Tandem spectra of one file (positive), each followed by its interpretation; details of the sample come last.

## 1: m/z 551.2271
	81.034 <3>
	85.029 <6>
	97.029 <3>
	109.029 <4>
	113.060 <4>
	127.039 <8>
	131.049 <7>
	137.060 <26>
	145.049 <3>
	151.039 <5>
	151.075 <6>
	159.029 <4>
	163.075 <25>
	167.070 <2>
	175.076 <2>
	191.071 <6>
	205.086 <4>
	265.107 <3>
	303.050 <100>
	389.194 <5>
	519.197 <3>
Tentative composition C31H35O9+. (p = 0.51). Eluted at 306 s.
Peak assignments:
  m/z 85.029 C4H5O2+
  m/z 109.029 C6H5O2+
  m/z 113.060 C6H9O2+
  m/z 127.039 C6H7O3+
  m/z 131.049 C9H7O+
  m/z 137.060 C8H9O2+
  m/z 151.039 C8H7O3+
  m/z 151.075 C9H11O2+
  m/z 163.075 C10H11O2+
  m/z 191.071 C11H11O3+
  m/z 303.050 C15H11O7+
  m/z 389.194 C22H29O6+

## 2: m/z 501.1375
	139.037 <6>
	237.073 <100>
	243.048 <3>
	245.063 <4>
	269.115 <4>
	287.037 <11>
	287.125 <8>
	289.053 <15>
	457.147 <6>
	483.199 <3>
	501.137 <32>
Tentative composition C23H26NaO11+. (p = 0.54). Eluted at 306 s.
Peak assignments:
  m/z 139.037 C5H8NaO3+
  m/z 237.073 C10H14NaO5+
  m/z 287.037 C9H12NaO9+
  m/z 287.125 C15H20NaO4+
  m/z 289.053 C9H14NaO9+
  m/z 457.147 C22H26NaO9+ (CO2 lost)
  m/z 501.137 C23H26NaO11+ precursor

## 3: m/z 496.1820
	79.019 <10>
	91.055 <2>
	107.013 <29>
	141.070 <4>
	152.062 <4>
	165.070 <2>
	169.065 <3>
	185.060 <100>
Composition C23H30NO11+; not identified further. A better scan would help confirm this. (p = 0.91). Eluted at 307 s.
Peak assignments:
  m/z 79.019 C5H3O+
  m/z 141.070 C11H9+
  m/z 185.060 C12H9O2+

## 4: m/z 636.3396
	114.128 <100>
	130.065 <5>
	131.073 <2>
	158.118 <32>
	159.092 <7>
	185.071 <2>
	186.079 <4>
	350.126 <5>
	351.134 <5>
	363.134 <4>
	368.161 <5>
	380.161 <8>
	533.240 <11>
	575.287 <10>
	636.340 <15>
Tentative composition C34H46N5O7+. (p = 0.53). Eluted at 308 s.
Peak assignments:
  m/z 114.128 C7H16N+
  m/z 130.065 C9H8N+
  m/z 158.118 C8H16NO2+
  m/z 159.092 C10H11N2+
  m/z 351.134 C20H19N2O4+
  m/z 368.161 C20H22N3O4+
  m/z 380.161 C21H22N3O4+
  m/z 533.240 C29H33N4O6+
  m/z 575.287 C32H39N4O6+ (C2H7NO lost)
  m/z 636.340 C34H46N5O7+ precursor

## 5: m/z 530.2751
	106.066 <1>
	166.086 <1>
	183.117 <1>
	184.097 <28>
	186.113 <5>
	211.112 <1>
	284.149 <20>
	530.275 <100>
Tentative composition C29H40NO8+. (p = 0.58). Eluted at 309 s.
Peak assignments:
  m/z 183.117 C14H15+
  m/z 184.097 C9H14NO3+
  m/z 186.113 C9H16NO3+
  m/z 284.149 C14H22NO5+
  m/z 530.275 C29H40NO8+ precursor

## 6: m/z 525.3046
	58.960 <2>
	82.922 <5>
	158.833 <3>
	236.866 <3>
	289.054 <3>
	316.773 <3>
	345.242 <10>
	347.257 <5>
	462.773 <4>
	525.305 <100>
Tentative composition C26H46NaO9+. A better scan would help confirm this. Eluted at 312 s.

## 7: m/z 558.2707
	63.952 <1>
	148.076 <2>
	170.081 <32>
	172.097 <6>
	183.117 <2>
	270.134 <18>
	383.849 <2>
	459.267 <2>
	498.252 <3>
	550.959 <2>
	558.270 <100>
Losses from the precursor: C2H4O2 to 498.252. Candidate ion formulas, none certain: C30H40NO9+, score 0.60. Assuming C30H40NO9+: assigned ions: 498.252 C28H36NO7+, 270.134 C13H20NO5+, 183.117 C14H15+, 172.097 C8H14NO3+, 170.081 C8H12NO3+. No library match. Eluted at 313 s.

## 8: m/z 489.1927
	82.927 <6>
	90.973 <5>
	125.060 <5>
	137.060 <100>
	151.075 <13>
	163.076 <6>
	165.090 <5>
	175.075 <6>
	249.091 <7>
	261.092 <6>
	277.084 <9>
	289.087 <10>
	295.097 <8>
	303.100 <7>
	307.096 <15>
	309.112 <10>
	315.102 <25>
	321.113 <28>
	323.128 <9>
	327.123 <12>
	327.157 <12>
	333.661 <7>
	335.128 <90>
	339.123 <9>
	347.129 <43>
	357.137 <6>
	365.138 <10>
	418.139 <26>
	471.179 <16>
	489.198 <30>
Tentative composition C29H29O7+. (p = 0.77). Eluted at 313 s.
Peak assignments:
  m/z 125.060 C7H9O2+
  m/z 137.060 C8H9O2+
  m/z 151.075 C9H11O2+
  m/z 163.076 C10H11O2+
  m/z 175.075 C11H11O2+
  m/z 249.091 C17H13O2+
  m/z 261.092 C18H13O2+
  m/z 289.087 C19H13O3+
  m/z 295.097 C18H15O4+
  m/z 307.096 C19H15O4+
  m/z 309.112 C19H17O4+
  m/z 315.102 C21H15O3+
  m/z 321.113 C20H17O4+
  m/z 323.128 C20H19O4+
  m/z 327.123 C19H19O5+
  m/z 335.128 C21H19O4+
  m/z 339.123 C20H19O5+
  m/z 347.129 C22H19O4+
  m/z 365.138 C22H21O5+
  m/z 418.139 C25H22O6+•
  m/z 471.179 C29H27O6+ (H2O lost)

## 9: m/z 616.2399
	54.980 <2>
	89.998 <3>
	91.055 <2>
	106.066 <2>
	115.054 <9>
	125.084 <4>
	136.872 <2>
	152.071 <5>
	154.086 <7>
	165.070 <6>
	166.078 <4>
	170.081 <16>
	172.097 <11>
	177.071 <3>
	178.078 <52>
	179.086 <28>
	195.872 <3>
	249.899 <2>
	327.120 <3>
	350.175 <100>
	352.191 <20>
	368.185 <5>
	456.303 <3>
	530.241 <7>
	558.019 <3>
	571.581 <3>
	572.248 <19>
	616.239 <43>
By mass alone: 170.081 C8H12NO3+, 154.086 C8H12NO2+, 152.071 C8H10NO2+, 115.054 C9H7+. Candidate ion formulas, none certain: C31H38NO12+, score 0.44. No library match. Eluted at 316 s.

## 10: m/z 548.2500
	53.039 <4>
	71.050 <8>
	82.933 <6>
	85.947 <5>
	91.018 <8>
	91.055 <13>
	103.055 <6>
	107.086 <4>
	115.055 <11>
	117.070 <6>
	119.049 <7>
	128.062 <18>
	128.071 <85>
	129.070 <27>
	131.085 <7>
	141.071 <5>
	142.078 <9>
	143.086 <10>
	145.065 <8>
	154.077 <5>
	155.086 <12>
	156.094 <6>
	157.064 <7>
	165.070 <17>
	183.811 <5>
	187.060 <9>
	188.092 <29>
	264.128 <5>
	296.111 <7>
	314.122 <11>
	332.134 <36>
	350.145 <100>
Tentative composition C26H39NNaO10+. This ion alone may not settle the call. (p = 0.61). Eluted at 319 s.
Peak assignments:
  m/z 53.039 C4H5+
  m/z 71.050 C4H7O+
  m/z 91.055 C7H7+
  m/z 103.055 C8H7+
  m/z 107.086 C8H11+
  m/z 115.055 C9H7+
  m/z 117.070 C9H9+
  m/z 119.049 C8H7O+
  m/z 128.062 C10H8+•
  m/z 128.071 C6H10NO2+
  m/z 129.070 C10H9+
  m/z 131.085 C10H11+
  m/z 141.071 C11H9+
  m/z 143.086 C11H11+
  m/z 145.065 C10H9O+
  m/z 155.086 C12H11+
  m/z 157.064 C11H9O+
  m/z 165.070 C13H9+
  m/z 187.060 C8H11O5+
  m/z 188.092 C8H14NO4+
  m/z 296.111 C12H19NNaO6+
  m/z 332.134 C14H22NO8+
  m/z 350.145 C14H24NO9+

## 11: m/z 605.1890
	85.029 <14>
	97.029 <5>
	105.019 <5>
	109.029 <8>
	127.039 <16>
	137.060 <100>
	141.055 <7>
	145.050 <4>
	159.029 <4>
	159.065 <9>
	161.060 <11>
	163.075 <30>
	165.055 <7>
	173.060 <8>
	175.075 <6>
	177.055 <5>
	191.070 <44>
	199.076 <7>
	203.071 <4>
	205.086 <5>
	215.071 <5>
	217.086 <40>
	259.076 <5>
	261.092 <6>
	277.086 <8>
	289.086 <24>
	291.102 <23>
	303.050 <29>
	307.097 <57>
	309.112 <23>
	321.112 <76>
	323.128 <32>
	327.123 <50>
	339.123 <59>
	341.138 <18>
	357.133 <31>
Likely formula C29H32O14 ([M+H]+, ion C29H33O14+). (p = 0.83). Eluted at 319 s.
Peak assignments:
  m/z 85.029 C4H5O2+
  m/z 97.029 C5H5O2+
  m/z 105.019 C3H5O4+
  m/z 109.029 C6H5O2+
  m/z 127.039 C6H7O3+
  m/z 137.060 C8H9O2+
  m/z 141.055 C7H9O3+
  m/z 145.050 C6H9O4+
  m/z 159.029 C6H7O5+
  m/z 159.065 C7H11O4+
  m/z 161.060 C10H9O2+
  m/z 163.075 C10H11O2+
  m/z 165.055 C9H9O3+
  m/z 173.060 C11H9O2+
  m/z 175.075 C11H11O2+
  m/z 177.055 C10H9O3+
  m/z 191.070 C11H11O3+
  m/z 199.076 C13H11O2+
  m/z 203.071 C12H11O3+
  m/z 205.086 C12H13O3+
  m/z 215.071 C13H11O3+
  m/z 217.086 C13H13O3+
  m/z 259.076 C18H11O2+
  m/z 261.092 C18H13O2+
  m/z 277.086 C18H13O3+
  m/z 289.086 C19H13O3+
  m/z 291.102 C19H15O3+
  m/z 303.050 C15H11O7+
  m/z 307.097 C19H15O4+
  m/z 309.112 C19H17O4+
  m/z 321.112 C20H17O4+
  m/z 323.128 C20H19O4+
  m/z 327.123 C19H19O5+
  m/z 339.123 C20H19O5+
  m/z 341.138 C20H21O5+
  m/z 357.133 C20H21O6+

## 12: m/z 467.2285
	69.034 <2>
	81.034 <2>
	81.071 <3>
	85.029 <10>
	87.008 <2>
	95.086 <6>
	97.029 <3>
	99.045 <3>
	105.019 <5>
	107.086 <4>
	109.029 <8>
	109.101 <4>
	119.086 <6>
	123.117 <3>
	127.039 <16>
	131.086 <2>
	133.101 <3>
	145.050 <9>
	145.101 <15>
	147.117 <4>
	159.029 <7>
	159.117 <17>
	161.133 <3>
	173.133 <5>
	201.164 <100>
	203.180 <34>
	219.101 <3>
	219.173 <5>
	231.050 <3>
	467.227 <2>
Tentative composition C24H35O9+. A better scan would help confirm this. (p = 0.85). Eluted at 321 s.
Peak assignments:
  m/z 85.029 C4H5O2+
  m/z 95.086 C7H11+
  m/z 105.019 C3H5O4+
  m/z 107.086 C8H11+
  m/z 109.029 C6H5O2+
  m/z 119.086 C9H11+
  m/z 127.039 C6H7O3+
  m/z 145.050 C6H9O4+
  m/z 145.101 C11H13+
  m/z 147.117 C11H15+
  m/z 159.029 C6H7O5+
  m/z 159.117 C12H15+
  m/z 173.133 C13H17+
  m/z 201.164 C15H21+
  m/z 203.180 C15H23+
  m/z 467.227 C24H35O9+ precursor

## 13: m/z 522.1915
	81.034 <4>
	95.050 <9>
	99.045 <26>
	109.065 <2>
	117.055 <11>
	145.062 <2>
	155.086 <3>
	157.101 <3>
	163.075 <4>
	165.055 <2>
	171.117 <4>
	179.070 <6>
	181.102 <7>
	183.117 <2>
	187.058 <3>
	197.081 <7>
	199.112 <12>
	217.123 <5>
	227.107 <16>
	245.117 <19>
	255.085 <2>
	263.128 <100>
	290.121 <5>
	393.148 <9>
Candidate ion formulas, none certain: C32H28NO6+, score 0.61. Assuming C32H28NO6+: assigned ions: 393.148 C27H21O3+, 263.128 C15H19O4+, 245.117 C15H17O3+, 227.107 C15H15O2+, 217.123 C14H17O2+, 199.112 C14H15O+, 197.081 C10H13O4+, 181.102 C14H13+, 179.070 C10H11O3+, 117.055 C5H9O3+, 99.045 C5H7O2+, 95.050 C6H7O+. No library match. Eluted at 321 s.

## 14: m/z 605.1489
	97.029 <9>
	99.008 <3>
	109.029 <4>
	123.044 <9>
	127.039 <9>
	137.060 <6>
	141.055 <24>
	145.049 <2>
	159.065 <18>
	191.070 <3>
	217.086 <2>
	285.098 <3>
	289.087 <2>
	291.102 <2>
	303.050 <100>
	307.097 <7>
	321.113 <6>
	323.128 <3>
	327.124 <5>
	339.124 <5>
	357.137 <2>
Likely formula C28H28O15 ([M+H]+, ion C28H29O15+). (p = 0.76). Eluted at 322 s.
Peak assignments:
  m/z 97.029 C5H5O2+
  m/z 109.029 C6H5O2+
  m/z 123.044 C7H7O2+
  m/z 127.039 C6H7O3+
  m/z 137.060 C8H9O2+
  m/z 141.055 C7H9O3+
  m/z 159.065 C7H11O4+
  m/z 303.050 C15H11O7+
  m/z 307.097 C19H15O4+
  m/z 321.113 C20H17O4+
  m/z 327.124 C19H19O5+
  m/z 339.124 C20H19O5+

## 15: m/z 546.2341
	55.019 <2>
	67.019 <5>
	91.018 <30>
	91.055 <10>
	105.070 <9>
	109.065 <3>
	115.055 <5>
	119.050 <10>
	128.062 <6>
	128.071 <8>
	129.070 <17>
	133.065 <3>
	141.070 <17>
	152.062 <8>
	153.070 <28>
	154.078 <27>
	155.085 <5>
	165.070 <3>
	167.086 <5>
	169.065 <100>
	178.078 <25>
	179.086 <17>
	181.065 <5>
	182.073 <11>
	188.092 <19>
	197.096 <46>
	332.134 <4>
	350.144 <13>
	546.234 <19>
Candidate ion formulas, none certain: C28H36NO10+, score 0.68. Assuming C28H36NO10+: assigned ions: 350.144 C14H24NO9+, 197.096 C14H13O+, 188.092 C8H14NO4+, 181.065 C13H9O+, 179.086 C14H11+, 169.065 C12H9O+, 167.086 C13H11+, 155.085 C12H11+, 153.070 C12H9+, 141.070 C11H9+, 129.070 C10H9+, 119.050 C8H7O+, 115.055 C9H7+, 105.070 C8H9+, 91.055 C7H7+, 67.019 C4H3O+. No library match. Eluted at 322 s.

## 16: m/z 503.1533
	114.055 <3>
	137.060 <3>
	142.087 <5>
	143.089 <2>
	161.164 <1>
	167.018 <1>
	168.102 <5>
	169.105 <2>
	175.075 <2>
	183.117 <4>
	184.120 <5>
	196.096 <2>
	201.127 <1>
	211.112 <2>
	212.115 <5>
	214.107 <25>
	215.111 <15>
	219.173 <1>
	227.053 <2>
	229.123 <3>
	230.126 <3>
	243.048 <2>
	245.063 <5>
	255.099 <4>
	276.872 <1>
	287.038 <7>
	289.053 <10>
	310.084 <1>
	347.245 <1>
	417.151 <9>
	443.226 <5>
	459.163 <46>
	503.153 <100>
Likely formula C23H28O11 ([M+Na]+, ion C23H28NaO11+). A better scan would help confirm this. (p = 0.87). Eluted at 324 s.
Peak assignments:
  m/z 137.060 C8H9O2+
  m/z 183.117 C14H15+
  m/z 211.112 C15H15O+
  m/z 227.053 C8H12NaO6+
  m/z 229.123 C15H17O2+
  m/z 243.048 C8H12NaO7+
  m/z 245.063 C8H14NaO7+
  m/z 255.099 C14H16NaO3+
  m/z 287.038 C9H12NaO9+
  m/z 289.053 C9H14NaO9+
  m/z 417.151 C20H26NaO8+ (C3H2O3 lost)
  m/z 459.163 C22H28NaO9+ (CO2 lost)
  m/z 503.153 C23H28NaO11+ precursor

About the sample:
Sample origin: Liatris spicata
Acquired on: Orbitrap Fusion
Run details: material: flower; setting: botanical garden, adult live plants
Title: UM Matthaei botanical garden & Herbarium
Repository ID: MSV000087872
